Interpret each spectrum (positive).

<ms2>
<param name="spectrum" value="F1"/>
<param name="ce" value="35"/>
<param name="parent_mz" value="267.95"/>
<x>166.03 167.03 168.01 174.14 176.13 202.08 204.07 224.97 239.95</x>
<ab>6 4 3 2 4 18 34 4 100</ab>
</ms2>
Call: Reads as inorganic or metal-containing ion. This scan alone may not settle the call. (p = 0.78). Observed at 3383 s.

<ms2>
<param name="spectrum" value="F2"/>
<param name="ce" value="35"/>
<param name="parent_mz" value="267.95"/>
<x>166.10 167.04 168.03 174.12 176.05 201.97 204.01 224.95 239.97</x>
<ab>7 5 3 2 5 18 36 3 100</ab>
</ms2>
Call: Reads as inorganic or metal-containing ion. This scan alone may not settle the call. (p = 0.78). Observed at 3386 s.

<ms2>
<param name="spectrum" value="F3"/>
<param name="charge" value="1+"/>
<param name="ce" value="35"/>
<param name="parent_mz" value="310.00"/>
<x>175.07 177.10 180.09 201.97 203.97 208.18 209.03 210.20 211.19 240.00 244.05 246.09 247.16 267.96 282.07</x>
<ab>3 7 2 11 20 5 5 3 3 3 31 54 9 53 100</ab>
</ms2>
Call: Reads as inorganic or metal-containing ion. This scan alone may not settle the call. (p = 0.78). Observed at 3386 s.

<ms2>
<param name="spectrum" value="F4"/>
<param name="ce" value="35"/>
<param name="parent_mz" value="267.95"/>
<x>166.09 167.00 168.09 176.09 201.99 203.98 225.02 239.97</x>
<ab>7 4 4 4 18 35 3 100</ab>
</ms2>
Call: Reads as inorganic or metal-containing ion. (p = 0.80). Observed at 3384 s.

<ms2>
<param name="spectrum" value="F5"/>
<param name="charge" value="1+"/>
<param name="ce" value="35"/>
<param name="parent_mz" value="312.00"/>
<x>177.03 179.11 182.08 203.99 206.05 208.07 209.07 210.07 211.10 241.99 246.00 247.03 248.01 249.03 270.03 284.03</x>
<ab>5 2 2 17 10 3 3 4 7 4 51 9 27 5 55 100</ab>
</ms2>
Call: Reads as inorganic or metal-containing ion. This scan alone may not settle the call. (p = 0.78). Observed at 3384 s.

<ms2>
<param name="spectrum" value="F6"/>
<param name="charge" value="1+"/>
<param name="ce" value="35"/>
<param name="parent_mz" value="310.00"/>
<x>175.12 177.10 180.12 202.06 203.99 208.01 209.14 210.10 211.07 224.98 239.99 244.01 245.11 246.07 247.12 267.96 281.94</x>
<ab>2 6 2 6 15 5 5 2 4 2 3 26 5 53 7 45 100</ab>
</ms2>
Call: Reads as inorganic or metal-containing ion. This scan alone may not settle the call. (p = 0.78). Observed at 3383 s.

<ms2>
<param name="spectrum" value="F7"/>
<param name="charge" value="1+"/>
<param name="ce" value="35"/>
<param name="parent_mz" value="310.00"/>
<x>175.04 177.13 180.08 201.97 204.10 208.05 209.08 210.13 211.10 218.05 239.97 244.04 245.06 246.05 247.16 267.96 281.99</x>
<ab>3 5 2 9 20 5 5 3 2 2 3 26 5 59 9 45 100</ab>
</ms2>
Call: Reads as inorganic or metal-containing ion. This scan alone may not settle the call. (p = 0.78). Observed at 3379 s.

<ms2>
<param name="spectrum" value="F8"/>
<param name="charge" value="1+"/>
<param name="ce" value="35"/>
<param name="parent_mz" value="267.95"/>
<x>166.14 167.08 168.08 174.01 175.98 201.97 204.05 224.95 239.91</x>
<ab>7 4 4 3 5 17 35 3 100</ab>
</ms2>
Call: Reads as inorganic or metal-containing ion. This scan alone may not settle the call. (p = 0.78). Observed at 3387 s.

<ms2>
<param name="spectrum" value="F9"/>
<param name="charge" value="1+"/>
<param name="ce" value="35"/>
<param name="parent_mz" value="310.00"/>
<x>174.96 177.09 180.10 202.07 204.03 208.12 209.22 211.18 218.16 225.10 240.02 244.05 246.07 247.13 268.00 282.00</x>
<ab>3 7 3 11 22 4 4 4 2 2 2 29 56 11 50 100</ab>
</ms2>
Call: Reads as inorganic or metal-containing ion. This scan alone may not settle the call. (p = 0.78). Observed at 3382 s.

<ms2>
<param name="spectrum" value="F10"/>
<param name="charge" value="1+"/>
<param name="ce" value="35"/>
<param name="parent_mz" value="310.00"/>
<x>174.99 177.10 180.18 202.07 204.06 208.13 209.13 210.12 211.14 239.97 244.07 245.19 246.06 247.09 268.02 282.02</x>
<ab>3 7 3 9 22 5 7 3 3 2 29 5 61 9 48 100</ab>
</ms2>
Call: Reads as inorganic or metal-containing ion. This scan alone may not settle the call. (p = 0.78). Observed at 3385 s.

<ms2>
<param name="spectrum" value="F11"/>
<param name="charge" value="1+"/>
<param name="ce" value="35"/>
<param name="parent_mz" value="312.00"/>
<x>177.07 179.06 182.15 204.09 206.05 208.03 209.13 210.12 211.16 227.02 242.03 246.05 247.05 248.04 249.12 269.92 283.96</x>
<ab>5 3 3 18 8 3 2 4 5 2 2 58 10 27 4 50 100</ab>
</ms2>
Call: Reads as inorganic or metal-containing ion. This scan alone may not settle the call. (p = 0.78). Observed at 3385 s.

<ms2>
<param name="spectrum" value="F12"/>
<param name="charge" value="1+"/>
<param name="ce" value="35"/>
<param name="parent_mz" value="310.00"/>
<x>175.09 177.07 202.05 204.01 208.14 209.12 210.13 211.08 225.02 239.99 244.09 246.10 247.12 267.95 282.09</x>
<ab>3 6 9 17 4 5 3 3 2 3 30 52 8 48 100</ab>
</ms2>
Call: Reads as inorganic or metal-containing ion. This scan alone may not settle the call. (p = 0.78). Observed at 3390 s.

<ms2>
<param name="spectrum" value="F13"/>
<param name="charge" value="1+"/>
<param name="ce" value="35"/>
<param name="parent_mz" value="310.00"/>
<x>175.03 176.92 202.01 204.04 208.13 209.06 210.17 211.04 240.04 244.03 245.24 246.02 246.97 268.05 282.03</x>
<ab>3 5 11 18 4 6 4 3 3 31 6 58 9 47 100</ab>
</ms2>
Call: Reads as inorganic or metal-containing ion. This scan alone may not settle the call. (p = 0.78). Observed at 3388 s.

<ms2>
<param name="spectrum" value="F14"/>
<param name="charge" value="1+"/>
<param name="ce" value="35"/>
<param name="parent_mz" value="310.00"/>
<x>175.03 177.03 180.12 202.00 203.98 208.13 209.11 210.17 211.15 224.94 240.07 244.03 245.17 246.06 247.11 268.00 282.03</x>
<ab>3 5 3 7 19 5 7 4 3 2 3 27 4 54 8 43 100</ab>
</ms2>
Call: Reads as inorganic or metal-containing ion. This scan alone may not settle the call. (p = 0.78). Observed at 3380 s.

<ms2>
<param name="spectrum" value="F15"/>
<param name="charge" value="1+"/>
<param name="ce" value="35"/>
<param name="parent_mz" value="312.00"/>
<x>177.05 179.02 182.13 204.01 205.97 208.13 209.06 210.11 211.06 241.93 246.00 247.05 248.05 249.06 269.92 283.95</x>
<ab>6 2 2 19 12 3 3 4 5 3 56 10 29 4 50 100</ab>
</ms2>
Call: Reads as inorganic or metal-containing ion. This scan alone may not settle the call. (p = 0.78). Observed at 3390 s.

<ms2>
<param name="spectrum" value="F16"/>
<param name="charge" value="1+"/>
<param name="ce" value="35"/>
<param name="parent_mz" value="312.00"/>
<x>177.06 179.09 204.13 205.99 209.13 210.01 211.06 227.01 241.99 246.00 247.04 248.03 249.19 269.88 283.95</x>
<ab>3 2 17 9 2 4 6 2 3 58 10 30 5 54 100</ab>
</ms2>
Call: Reads as inorganic or metal-containing ion. This scan alone may not settle the call. (p = 0.78). Observed at 3379 s.

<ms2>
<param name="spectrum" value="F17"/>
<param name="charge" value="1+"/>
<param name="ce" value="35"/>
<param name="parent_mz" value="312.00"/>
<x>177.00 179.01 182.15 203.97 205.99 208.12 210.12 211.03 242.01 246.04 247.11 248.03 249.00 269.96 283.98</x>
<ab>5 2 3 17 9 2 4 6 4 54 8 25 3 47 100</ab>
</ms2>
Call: Reads as inorganic or metal-containing ion. This scan alone may not settle the call. (p = 0.78). Observed at 3388 s.

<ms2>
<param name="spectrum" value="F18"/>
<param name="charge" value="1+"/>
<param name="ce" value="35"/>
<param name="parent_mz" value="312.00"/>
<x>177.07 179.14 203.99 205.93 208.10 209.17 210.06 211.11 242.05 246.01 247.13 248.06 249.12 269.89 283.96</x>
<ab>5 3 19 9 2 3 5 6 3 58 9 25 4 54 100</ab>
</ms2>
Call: Reads as inorganic or metal-containing ion. This scan alone may not settle the call. (p = 0.78). Observed at 3382 s.

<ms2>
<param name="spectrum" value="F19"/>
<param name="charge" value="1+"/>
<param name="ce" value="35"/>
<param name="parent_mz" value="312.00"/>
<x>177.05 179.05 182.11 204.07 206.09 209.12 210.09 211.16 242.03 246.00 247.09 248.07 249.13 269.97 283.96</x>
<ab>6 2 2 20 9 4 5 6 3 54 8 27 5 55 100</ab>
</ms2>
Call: Reads as inorganic or metal-containing ion. This scan alone may not settle the call. (p = 0.78). Observed at 3381 s.

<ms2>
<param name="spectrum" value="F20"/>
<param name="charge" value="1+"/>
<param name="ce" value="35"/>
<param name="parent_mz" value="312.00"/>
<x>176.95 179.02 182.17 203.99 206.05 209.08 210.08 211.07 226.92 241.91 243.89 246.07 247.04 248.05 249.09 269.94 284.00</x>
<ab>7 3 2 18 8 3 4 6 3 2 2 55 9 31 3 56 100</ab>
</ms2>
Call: Reads as inorganic or metal-containing ion. This scan alone may not settle the call. (p = 0.78). Observed at 3387 s.

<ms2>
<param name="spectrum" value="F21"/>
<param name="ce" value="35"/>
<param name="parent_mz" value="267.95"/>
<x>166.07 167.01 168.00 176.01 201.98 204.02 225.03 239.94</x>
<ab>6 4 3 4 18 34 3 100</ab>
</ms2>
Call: Reads as inorganic or metal-containing ion. This scan alone may not settle the call. (p = 0.78). Observed at 3389 s.

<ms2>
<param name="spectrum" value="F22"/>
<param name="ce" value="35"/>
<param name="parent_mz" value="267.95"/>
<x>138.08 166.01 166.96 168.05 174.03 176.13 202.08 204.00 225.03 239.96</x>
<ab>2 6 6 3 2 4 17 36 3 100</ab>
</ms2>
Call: Reads as inorganic or metal-containing ion. This scan alone may not settle the call. (p = 0.78). Observed at 3380 s.

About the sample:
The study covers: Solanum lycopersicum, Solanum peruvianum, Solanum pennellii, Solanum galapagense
Mass spectrometer: LTQ-FT (Thermo Fisher Scientific)
Run details: tissue: fruit; organism: Solanum lycopersicum; cultivar: Micro-Tom
Project: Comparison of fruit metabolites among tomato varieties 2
